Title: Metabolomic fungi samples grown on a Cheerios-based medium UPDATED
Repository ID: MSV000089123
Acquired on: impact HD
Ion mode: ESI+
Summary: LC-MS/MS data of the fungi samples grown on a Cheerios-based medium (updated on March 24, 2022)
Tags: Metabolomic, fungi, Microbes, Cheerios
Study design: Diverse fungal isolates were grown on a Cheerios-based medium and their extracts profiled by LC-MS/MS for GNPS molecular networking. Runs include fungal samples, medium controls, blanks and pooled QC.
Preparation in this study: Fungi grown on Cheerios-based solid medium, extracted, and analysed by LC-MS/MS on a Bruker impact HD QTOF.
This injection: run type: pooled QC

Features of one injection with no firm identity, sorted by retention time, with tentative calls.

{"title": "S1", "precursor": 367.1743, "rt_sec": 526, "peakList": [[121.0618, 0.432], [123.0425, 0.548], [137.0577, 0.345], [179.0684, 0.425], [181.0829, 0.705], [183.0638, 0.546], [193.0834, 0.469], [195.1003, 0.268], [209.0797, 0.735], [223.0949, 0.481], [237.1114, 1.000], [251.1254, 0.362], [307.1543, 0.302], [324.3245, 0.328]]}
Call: Tentative composition C17H28NaO7+. The call may need more than this one scan. Confidence 0.57.
Annotated peaks: m/z 193.0834 C9H14NaO3+; m/z 307.1543 C17H23O5+ (H5NaO2 lost)

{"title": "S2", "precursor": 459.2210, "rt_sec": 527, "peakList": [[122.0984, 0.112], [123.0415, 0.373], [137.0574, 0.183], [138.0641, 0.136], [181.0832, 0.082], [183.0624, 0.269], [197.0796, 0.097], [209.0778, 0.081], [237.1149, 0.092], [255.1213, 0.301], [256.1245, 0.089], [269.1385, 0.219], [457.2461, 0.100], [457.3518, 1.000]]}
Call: Probably not a sample metabolite as such: magnesium adduct ion, MgC16H38N3O8Cl+. Confidence 0.85.

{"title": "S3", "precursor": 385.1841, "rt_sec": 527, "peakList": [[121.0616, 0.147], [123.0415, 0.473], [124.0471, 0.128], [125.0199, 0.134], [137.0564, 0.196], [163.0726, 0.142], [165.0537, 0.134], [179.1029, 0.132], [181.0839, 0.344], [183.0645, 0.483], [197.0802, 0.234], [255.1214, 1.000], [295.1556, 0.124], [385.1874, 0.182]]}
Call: Tentative composition C17H30NaO8+. Confidence 0.60.
Annotated peaks: m/z 125.0199 C4H6NaO3+; m/z 163.0726 C8H12NaO2+; m/z 165.0537 C9H9O3+; m/z 179.1029 C9H16NaO2+; m/z 183.0645 C9H11O4+; m/z 197.0802 C10H13O4+; m/z 295.1556 C16H23O5+ (CH7NaO3 lost)

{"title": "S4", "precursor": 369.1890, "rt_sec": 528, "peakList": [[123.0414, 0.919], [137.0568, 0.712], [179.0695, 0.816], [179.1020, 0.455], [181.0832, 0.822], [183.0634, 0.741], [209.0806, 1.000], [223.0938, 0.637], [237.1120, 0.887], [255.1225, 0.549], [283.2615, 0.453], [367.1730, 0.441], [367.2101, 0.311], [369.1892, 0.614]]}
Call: Likely formula C17H30O7 ([M+Na]+, ion C17H30NaO7+). Confidence 0.79.
Annotated peaks: m/z 223.0938 C10H16NaO4+; m/z 369.1892 C17H30NaO7+ (precursor)

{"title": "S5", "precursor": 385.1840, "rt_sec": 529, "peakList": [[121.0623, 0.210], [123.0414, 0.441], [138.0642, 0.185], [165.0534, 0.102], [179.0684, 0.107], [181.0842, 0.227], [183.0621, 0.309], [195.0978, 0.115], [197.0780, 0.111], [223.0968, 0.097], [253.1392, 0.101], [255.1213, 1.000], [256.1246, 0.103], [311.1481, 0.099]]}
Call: Tentative composition C17H30NaO8+. Confidence 0.60.
Annotated peaks: m/z 165.0534 C9H9O3+; m/z 183.0621 C7H12NaO4+; m/z 197.0780 C8H14NaO4+; m/z 253.1392 C12H22NaO4+

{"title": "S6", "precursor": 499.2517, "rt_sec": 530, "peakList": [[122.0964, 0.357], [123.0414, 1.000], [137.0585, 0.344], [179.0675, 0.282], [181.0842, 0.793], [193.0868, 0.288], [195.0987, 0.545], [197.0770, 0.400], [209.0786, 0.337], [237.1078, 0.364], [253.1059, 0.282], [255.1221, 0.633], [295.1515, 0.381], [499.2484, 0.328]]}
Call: By mass alone: 122.0964 C8H12N+.

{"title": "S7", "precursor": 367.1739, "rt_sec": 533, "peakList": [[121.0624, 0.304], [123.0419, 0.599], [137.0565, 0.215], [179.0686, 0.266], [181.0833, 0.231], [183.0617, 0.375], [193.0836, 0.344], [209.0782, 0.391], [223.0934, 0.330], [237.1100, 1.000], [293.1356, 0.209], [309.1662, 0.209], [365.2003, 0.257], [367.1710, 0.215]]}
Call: Tentative composition C17H28NaO7+. A better scan would help confirm this. Confidence 0.73.
Annotated peaks: m/z 183.0617 C7H12NaO4+; m/z 193.0836 C9H14NaO3+; m/z 223.0934 C10H16NaO4+; m/z 309.1662 C15H26NaO5+ (C2H2O2 lost); m/z 367.1710 C17H28NaO7+ (precursor)

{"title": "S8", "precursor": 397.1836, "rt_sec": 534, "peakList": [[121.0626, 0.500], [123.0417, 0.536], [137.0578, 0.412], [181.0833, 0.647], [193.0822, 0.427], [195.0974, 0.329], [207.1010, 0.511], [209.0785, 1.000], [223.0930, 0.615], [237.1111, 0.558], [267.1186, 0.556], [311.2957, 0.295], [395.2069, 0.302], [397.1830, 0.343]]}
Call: Tentative composition C20H29O8+. A better scan would help confirm this. Some main peaks are unassigned, so the spectrum may be mixed.

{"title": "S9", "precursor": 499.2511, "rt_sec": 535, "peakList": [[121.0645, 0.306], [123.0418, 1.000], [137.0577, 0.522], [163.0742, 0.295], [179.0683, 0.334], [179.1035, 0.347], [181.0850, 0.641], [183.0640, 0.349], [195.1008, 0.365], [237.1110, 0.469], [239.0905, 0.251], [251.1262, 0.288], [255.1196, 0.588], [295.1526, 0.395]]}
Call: Tentative formulas, best first: C23H40NaO10+ (96% of fragment height).

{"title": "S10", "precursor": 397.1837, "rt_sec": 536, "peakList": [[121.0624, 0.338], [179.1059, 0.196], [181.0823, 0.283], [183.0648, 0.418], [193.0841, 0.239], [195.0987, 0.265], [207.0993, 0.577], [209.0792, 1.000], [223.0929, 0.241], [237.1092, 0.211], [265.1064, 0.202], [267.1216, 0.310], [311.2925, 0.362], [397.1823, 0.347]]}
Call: Tentative composition C20H29O8+. A better scan would help confirm this.

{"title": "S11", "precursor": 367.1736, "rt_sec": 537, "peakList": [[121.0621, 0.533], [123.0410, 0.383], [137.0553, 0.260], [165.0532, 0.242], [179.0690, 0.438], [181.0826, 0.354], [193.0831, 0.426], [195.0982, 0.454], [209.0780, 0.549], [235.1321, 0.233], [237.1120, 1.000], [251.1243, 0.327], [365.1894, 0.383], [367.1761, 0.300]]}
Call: Likely formula C17H28O7 ([M+Na]+, ion C17H28NaO7+). A better scan would help confirm this. Confidence 0.75.
Annotated peaks: m/z 165.0532 C9H9O3+; m/z 193.0831 C9H14NaO3+; m/z 235.1321 C14H19O3+; m/z 251.1243 C12H20NaO4+; m/z 367.1761 C17H28NaO7+ (precursor)

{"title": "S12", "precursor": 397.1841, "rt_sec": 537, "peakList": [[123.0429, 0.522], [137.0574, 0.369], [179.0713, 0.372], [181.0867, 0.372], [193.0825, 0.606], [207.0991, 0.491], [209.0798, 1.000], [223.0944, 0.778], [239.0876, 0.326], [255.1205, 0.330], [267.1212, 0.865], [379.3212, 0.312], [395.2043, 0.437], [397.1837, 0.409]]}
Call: Tentative composition C20H29O8+. A better scan would help confirm this.

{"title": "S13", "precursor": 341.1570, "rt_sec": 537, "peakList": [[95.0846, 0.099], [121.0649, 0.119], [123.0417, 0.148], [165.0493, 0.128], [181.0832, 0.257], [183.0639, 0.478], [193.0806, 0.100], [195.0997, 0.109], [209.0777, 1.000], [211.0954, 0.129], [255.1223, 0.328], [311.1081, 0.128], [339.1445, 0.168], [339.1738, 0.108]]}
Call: Tentative composition C15H26NaO7+. The call may need more than this one scan. Confidence 0.67.
Annotated peaks: m/z 95.0846 C7H11+; m/z 183.0639 C9H11O4+; m/z 211.0954 C11H15O4+; m/z 311.1081 C13H20NaO7+ (C2H6 lost)

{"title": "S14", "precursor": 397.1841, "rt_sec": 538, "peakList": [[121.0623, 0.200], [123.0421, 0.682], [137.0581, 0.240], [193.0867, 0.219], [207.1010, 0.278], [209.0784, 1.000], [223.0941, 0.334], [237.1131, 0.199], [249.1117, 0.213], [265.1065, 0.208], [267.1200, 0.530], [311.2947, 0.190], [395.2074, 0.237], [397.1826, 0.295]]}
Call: Tentative composition C20H29O8+. A better scan would help confirm this. Some main peaks are unassigned, so the spectrum may be mixed.

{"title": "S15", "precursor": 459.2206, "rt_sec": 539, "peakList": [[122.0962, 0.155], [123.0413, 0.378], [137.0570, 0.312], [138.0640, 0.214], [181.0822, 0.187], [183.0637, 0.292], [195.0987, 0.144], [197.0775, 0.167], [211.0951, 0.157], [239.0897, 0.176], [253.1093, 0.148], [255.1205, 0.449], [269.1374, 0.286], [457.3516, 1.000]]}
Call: Probably not a sample metabolite as such: magnesium adduct ion, MgC16H38N3O8Cl+. Confidence 0.85.

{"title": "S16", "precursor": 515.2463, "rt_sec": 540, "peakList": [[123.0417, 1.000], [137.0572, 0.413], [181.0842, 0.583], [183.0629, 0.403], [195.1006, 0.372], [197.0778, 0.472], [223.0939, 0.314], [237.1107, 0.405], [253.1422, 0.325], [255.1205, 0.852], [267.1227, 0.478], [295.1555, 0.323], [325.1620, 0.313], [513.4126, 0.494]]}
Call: Tentative composition C23H40NaO11+. A better scan would help confirm this. Confidence 0.75.
Annotated peaks: m/z 183.0629 C7H12NaO4+; m/z 197.0778 C8H14NaO4+; m/z 223.0939 C10H16NaO4+; m/z 267.1227 C14H19O5+; m/z 295.1555 C16H23O5+

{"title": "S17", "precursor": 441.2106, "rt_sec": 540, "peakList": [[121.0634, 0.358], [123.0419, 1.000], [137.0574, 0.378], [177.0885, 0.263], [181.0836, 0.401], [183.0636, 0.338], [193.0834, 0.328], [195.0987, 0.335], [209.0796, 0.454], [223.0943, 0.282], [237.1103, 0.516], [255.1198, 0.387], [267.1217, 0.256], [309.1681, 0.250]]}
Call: Tentative composition C22H33O9+. Confidence 0.57.
Annotated peaks: m/z 183.0636 C9H11O4+; m/z 223.0943 C12H15O4+; m/z 267.1217 C14H19O5+; m/z 309.1681 C17H25O5+

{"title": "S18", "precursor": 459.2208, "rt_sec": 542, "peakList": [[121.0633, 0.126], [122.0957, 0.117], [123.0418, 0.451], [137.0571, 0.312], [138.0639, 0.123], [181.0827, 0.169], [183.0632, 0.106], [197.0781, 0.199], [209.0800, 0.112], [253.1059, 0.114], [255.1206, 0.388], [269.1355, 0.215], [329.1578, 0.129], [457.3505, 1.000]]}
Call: Probably not a sample metabolite as such: magnesium adduct ion, MgC16H38N3O8Cl+. Confidence 0.85.

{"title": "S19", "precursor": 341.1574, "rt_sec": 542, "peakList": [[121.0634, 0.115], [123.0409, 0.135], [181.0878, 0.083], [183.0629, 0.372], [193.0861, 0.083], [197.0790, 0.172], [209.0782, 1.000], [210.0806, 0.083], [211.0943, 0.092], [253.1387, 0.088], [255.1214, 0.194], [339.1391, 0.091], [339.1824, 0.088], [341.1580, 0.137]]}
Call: Tentative composition C15H26NaO7+. The call may need more than this one scan. Confidence 0.69.
Annotated peaks: m/z 183.0629 C7H12NaO4+; m/z 211.0943 C9H16NaO4+; m/z 253.1387 C12H22NaO4+ (C3H4O3 lost); m/z 341.1580 C15H26NaO7+ (precursor)

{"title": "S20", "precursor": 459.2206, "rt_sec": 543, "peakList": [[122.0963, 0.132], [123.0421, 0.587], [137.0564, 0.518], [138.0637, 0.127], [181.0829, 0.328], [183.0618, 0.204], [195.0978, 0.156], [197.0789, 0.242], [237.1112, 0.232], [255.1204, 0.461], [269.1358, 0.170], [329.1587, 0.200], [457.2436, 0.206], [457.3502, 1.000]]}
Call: Probably not a sample metabolite as such: magnesium adduct ion, MgC16H38N3O8Cl+. Confidence 0.85.

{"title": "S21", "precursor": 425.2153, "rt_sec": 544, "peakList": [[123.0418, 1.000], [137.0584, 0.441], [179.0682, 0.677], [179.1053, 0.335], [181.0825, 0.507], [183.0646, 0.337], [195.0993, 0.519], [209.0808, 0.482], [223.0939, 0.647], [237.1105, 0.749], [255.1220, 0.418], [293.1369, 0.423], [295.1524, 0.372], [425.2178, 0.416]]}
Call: Likely formula C20H34O8 ([M+Na]+, ion C20H34NaO8+). Confidence 0.89.
Annotated peaks: m/z 179.1053 C11H15O2+; m/z 183.0646 C9H11O4+; m/z 223.0939 C10H16NaO4+; m/z 293.1369 C14H22NaO5+; m/z 425.2178 C20H34NaO8+ (precursor)

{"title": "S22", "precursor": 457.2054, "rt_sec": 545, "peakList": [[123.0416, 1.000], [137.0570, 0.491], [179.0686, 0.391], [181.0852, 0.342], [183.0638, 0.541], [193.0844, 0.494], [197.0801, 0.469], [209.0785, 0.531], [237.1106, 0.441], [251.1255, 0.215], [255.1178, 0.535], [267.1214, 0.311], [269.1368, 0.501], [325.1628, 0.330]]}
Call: Likely formula C20H34O10 ([M+Na]+, ion C20H34NaO10+). A better scan would help confirm this. Confidence 0.79.
Annotated peaks: m/z 197.0801 C10H13O4+

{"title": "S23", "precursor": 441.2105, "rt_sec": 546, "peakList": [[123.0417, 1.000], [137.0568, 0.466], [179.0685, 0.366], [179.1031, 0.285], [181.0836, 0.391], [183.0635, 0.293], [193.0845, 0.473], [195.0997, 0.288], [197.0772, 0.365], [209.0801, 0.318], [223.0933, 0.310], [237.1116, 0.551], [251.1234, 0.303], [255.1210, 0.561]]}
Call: Likely formula C20H34O9 ([M+Na]+, ion C20H34NaO9+). A better scan would help confirm this. Confidence 0.75.
Annotated peaks: m/z 179.1031 C9H16NaO2+; m/z 197.0772 C8H14NaO4+; m/z 223.0933 C10H16NaO4+; m/z 251.1234 C12H20NaO4+

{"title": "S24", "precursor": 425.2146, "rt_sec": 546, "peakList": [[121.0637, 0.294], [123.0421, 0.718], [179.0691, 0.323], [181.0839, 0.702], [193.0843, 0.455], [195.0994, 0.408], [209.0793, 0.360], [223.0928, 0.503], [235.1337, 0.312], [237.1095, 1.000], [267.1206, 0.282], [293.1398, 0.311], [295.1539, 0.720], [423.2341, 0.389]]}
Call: Likely formula C20H34O8 ([M+Na]+, ion C20H34NaO8+). Confidence 0.89.
Annotated peaks: m/z 223.0928 C10H16NaO4+; m/z 235.1337 C14H19O3+; m/z 295.1539 C16H23O5+

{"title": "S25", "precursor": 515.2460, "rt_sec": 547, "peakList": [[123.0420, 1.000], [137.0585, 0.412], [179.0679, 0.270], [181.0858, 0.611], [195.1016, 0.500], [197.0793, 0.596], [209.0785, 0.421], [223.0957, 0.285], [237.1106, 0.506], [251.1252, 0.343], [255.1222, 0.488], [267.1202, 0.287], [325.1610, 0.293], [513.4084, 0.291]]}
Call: Tentative composition C23H40NaO11+. A better scan would help confirm this. Confidence 0.67.
Annotated peaks: m/z 223.0957 C12H15O4+; m/z 251.1252 C12H20NaO4+; m/z 325.1610 C15H26NaO6+

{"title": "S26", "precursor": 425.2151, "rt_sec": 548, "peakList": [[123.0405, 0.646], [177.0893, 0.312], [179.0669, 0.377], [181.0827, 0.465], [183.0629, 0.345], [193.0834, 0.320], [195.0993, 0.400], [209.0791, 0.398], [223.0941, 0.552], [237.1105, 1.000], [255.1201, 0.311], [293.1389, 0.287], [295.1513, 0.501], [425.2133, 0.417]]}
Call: Likely formula C20H34O8 ([M+Na]+, ion C20H34NaO8+). Confidence 0.89.
Annotated peaks: m/z 183.0629 C7H12NaO4+; m/z 193.0834 C9H14NaO3+; m/z 223.0941 C10H16NaO4+; m/z 425.2133 C20H34NaO8+ (precursor)

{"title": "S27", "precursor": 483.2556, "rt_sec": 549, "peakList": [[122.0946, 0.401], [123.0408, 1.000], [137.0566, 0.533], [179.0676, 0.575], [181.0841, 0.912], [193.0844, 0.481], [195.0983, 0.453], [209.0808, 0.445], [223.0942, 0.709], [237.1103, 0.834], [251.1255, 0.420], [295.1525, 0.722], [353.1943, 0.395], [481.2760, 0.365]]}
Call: Tentative formulas, best first: C23H40NaO9+ (87% of fragment height).

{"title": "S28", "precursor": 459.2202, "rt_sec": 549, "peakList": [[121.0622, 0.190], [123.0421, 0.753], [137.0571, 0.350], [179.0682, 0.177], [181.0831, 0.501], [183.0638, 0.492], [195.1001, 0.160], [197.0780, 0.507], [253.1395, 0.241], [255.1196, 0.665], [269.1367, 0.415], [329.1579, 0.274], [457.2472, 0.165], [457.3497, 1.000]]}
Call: Probably not a sample metabolite as such: magnesium adduct ion, MgC16H38N3O8Cl+. Confidence 0.85.

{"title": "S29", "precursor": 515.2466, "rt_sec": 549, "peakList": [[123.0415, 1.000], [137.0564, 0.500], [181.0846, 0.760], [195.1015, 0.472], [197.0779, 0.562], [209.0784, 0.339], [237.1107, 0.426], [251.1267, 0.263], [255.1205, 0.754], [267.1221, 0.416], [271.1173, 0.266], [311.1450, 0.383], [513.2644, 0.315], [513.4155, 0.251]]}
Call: Tentative composition C23H40NaO11+. A better scan would help confirm this. Confidence 0.54.
Annotated peaks: m/z 197.0779 C8H14NaO4+; m/z 267.1221 C14H19O5+; m/z 271.1173 C13H19O6+; m/z 311.1450 C14H24NaO6+
